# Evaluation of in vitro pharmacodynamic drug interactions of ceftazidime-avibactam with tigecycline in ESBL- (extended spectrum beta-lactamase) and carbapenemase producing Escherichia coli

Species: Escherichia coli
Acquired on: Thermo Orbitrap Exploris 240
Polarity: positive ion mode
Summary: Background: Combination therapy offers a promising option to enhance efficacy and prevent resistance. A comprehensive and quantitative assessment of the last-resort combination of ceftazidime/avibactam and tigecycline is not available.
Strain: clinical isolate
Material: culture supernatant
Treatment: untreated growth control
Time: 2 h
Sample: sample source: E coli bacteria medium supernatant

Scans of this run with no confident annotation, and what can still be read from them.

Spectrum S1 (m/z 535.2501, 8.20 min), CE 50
86.0601 (100) (C4H8NO+), 107.9448 (37), 143.0821 (67) (C6H11N2O2+), 171.0765 (44) (C7H11N2O3+), 330.6638 (42), 346.3138 (40), 408.6743 (41), 432.8903 (36)
Ion C24H35N6O8+, likely [M+H]+ of C24H34N6O8; structure open. A better scan would help confirm this. (p = 0.92).
Structure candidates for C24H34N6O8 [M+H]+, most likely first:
- CC(NC(=O)C(C)NC(=O)CNC(=O)C1CC(O)CN1C(=O)C(Cc1ccccc1)NC(=O)CN)C(=O)O (in silico), p=0.12
- not listed, p=0.88

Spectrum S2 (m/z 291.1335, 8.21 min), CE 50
51.9181 (7), 70.0650 (31) (C4H8N+), 98.0599 (56) (C5H8NO+), 98.0963 (100) (C6H12N+), 164.9202 (39), 178.0592 (23), 225.2411 (5), 233.0865 (10), 245.0934 (8)
Ion formula probably C15H19N2O4+. (p = 0.80) The spectrum may be mixed.

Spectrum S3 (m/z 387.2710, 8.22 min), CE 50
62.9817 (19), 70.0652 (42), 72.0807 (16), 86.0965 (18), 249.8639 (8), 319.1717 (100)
Ion formula probably C17H35N6O4+. The call may need more than this one scan. Some main peaks are unassigned, so the spectrum may be mixed.

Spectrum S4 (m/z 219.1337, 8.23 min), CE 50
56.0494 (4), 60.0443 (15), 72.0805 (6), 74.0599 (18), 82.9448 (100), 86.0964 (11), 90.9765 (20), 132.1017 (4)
Ion C9H19N2O4+, likely [M+H]+ of C9H18N2O4; structure open. Some main peaks are unassigned, so the spectrum may be mixed. The spectrum may be mixed.

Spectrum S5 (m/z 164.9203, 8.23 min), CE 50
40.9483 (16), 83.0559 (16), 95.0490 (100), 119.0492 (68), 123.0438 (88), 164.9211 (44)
No confident match or formula.

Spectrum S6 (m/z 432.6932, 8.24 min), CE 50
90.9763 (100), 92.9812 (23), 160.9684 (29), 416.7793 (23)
Likely inorganic or metal-containing ion. (p = 0.65)

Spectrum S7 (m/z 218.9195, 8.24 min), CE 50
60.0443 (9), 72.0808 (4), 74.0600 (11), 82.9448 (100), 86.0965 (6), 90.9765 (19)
Unknown.

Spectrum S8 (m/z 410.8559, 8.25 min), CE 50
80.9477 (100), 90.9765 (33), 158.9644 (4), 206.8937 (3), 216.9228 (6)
Likely inorganic or metal-containing ion. (p = 0.80)

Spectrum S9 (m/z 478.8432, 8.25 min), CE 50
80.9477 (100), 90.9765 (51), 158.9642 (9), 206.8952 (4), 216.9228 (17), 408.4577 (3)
Likely inorganic or metal-containing ion. (p = 0.80)

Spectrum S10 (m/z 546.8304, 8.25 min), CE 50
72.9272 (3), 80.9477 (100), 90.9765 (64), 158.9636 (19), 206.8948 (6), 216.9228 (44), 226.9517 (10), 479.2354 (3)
Likely inorganic or metal-containing ion. (p = 0.80)

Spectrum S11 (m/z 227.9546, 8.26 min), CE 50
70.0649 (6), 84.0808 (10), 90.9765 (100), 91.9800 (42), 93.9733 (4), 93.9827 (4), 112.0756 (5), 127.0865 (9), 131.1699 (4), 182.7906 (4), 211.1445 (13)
No annotation.

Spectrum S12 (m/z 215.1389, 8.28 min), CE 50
70.0650 (100) (C4H8N+), 215.1389 (3) (C10H19N2O3+ precursor)
Likely H-Pro-Val-OH, CC(C)C(NC(=O)C1CCCN1)C(=O)O or a close isomer (C10H18N2O3, [M+H]+). (p = 0.78).
Structure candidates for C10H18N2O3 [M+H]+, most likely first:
- H-Pro-Val-OH, CC(C)C(NC(=O)C1CCCN1)C(=O)O, p=0.78
- not listed, p=0.22

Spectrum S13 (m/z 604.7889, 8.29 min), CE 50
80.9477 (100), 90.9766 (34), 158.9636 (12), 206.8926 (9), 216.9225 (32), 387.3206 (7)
Likely inorganic or metal-containing ion. (p = 0.80)

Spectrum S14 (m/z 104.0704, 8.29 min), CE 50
56.0494 (100) (C3H6N+ (CH4O2 lost)), 58.0650 (40) (C3H8N+ (CH2O2 lost)), 61.0106 (80), 87.0437 (12) (C4H7O2+ (NH3 lost)), 104.0702 (13) (C4H10NO2+ precursor)
Ion C4H10NO2+, likely [M+H]+ of C4H9NO2; structure open. (p = 0.86).
Structure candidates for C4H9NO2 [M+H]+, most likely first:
- (3-aminooxetan-3-yl)methanol, NC1(CO)COC1, p=0.11
- not listed, p=0.89

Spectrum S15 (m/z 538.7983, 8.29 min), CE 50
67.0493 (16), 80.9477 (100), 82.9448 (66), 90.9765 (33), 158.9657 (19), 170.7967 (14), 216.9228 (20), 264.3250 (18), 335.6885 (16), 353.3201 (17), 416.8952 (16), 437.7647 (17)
Likely inorganic or metal-containing ion. (p = 0.80)
